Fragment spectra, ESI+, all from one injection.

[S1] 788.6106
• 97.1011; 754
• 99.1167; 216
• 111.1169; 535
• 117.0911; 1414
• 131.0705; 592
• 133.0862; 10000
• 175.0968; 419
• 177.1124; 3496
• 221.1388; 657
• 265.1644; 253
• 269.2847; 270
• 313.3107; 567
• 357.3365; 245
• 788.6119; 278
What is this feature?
[M+NH4]+ of C40H82O13; a weak lead is CCCCCCCCCCCCCCCCOCCOCCOCCOCCOCCOCCOCCOCCOCCOCCOCCOCCO or something close to it. Likely class: Organooxygen compounds. Estimated probability 0.58. tR 9.6 min.
Chance of each structure for C40H82O13 [M+NH4]+: CCCCCCCCCCCCCCCCOCCOCCOCCOCCOCCOCCOCCOCCOCCOCCOCCOCCO: 0.58; CCCCCCCCC(CCCCCC)COCCOCCOCCOCCOCCOCCOCCOCCOCCOCCOCCOCCO: 0.04; none of these: 0.38
Peaks: 97.1011: C7H13+; 111.1169: C8H15+; 117.0911: C6H13O2+; 131.0705: C6H11O3+; 133.0862: C6H13O3+; 175.0968: C8H15O4+; 177.1124: C8H17O4+; 221.1388: C10H21O5+; 313.3107: C20H41O2+; 788.6119: precursor

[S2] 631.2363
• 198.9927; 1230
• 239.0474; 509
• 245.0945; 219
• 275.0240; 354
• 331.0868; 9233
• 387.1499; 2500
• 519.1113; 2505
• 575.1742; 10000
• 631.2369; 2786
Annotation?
Precursor loses C4H8 to 575.1742. Formula candidates: C27H44KO14+ 0.23; C36H41O6P2+ 0.18. tR 9.3 min.

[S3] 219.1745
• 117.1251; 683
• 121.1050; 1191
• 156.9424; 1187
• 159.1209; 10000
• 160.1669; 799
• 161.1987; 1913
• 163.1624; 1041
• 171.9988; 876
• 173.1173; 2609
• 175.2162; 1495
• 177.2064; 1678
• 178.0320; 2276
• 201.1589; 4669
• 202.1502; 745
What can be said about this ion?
Best ion formula, uncertain: C15H23O+. A better scan would help confirm this. Some main peaks are unassigned, so the spectrum may be mixed. tR 9.2 min.

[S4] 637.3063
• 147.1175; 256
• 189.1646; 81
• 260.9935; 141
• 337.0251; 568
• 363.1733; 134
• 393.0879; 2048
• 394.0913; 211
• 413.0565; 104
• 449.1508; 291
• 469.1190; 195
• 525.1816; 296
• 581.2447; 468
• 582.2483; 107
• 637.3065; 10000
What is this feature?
Precursor loses C4H8 to 581.2447. By mass alone: 147.1175 C11H15+. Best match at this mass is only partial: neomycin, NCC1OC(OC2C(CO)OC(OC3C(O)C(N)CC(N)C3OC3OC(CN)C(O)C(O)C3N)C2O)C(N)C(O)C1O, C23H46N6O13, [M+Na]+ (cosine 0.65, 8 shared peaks). tR 9.5 min.

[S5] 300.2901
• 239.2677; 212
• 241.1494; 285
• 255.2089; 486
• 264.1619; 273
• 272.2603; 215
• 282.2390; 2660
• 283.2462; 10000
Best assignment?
Best ion formula, uncertain: C18H38NO2+. tR 9.0 min.

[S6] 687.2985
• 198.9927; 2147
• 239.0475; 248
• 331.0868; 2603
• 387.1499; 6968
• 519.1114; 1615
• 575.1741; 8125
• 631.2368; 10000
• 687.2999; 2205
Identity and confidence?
Precursor loses C4H8 to 631.2368. Formula candidates: C29H52O16P+ 0.18. tR 9.3 min.

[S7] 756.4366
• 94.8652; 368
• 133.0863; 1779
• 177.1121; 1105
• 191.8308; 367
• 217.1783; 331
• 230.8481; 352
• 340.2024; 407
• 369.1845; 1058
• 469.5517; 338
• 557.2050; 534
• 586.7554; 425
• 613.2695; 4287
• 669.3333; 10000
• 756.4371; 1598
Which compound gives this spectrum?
Formula candidates: C35H66NO16+ 0.23. tR 8.1 min.

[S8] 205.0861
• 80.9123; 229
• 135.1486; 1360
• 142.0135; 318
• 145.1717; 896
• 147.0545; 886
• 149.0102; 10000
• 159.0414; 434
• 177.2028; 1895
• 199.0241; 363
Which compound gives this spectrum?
Best ion formula, uncertain: C12H13O3+. A better scan would help confirm this. Some main peaks are unassigned, so the spectrum may be mixed. tR 8.6 min.

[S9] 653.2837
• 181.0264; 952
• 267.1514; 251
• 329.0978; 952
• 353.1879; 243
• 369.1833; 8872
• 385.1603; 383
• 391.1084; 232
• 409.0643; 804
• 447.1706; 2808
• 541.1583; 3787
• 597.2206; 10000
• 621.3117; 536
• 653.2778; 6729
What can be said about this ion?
Precursor loses C4H8 to 597.2206. Formula candidates: C36H42N2NaO8+ 0.13. tR 9.7 min.

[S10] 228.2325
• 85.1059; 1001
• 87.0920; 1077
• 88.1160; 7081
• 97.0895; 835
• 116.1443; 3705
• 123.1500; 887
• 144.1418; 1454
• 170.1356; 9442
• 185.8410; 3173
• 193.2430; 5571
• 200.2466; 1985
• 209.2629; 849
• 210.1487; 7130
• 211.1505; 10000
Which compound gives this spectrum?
Best ion formula, uncertain: C14H30NO+. A better scan would help confirm this. tR 9.0 min.

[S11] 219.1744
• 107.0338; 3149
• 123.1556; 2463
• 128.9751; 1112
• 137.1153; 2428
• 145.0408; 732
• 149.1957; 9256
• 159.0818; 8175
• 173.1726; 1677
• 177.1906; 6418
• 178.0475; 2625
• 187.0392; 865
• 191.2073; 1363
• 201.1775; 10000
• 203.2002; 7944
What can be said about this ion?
Best ion formula, uncertain: C15H23O+. A better scan would help confirm this. Some main peaks are unassigned, so the spectrum may be mixed. tR 8.2 min.

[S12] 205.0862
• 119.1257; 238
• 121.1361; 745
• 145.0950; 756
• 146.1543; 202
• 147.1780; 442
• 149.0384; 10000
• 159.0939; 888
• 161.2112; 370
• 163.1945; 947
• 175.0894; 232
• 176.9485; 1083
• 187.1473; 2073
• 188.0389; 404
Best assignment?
The ion is C12H13O3+. A better scan would help confirm this. tR 9.4 min.

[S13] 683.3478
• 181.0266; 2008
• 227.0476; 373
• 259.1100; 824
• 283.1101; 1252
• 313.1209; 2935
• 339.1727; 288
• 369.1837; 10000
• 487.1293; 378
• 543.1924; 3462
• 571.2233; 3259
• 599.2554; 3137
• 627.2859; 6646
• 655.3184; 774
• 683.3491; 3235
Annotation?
Best ion formula, uncertain: C35H57O9P2+. This ion alone may not settle the call. Estimated probability 0.73. tR 8.5 min.
Peaks: 181.0266: C5H10O5P+; 543.1924: C25H37O9P2+ loss of C10H20; 571.2233: C27H41O9P2+ loss of C8H16; 599.2554: C29H45O9P2+ loss of C6H12; 627.2859: C31H49O9P2+ loss of C4H8; 655.3184: C33H53O9P2+ loss of C2H4; 683.3491: precursor

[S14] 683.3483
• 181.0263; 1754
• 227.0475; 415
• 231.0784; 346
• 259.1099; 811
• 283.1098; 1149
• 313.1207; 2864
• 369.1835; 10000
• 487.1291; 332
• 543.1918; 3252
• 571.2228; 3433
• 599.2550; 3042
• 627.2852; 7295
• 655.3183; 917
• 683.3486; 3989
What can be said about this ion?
Best ion formula, uncertain: C35H57O9P2+. This ion alone may not settle the call. Estimated probability 0.69. tR 9.4 min.
Peaks: 181.0263: C5H10O5P+; 543.1918: C25H37O9P2+ loss of C10H20; 571.2228: C27H41O9P2+ loss of C8H16; 599.2550: C29H45O9P2+ loss of C6H12; 627.2852: C31H49O9P2+ loss of C4H8; 655.3183: C33H53O9P2+ loss of C2H4; 683.3486: precursor

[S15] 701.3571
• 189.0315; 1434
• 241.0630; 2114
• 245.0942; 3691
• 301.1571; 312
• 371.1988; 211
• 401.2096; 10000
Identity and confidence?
Best ion formula, uncertain: C35H59O10P2+. Estimated probability 0.75. tR 8.5 min.
Peaks: 189.0315: C7H10O4P+; 401.2096: C20H34O6P+

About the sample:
Sample origin: Homo sapiens
Mass spectrometer: LTQ Velos ETD
Preparation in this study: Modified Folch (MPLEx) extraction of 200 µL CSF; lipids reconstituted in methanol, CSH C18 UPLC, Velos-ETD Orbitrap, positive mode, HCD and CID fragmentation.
Method: lipidomics LC-MS/MS positive mode
Material: cerebrospinal fluid
Clinical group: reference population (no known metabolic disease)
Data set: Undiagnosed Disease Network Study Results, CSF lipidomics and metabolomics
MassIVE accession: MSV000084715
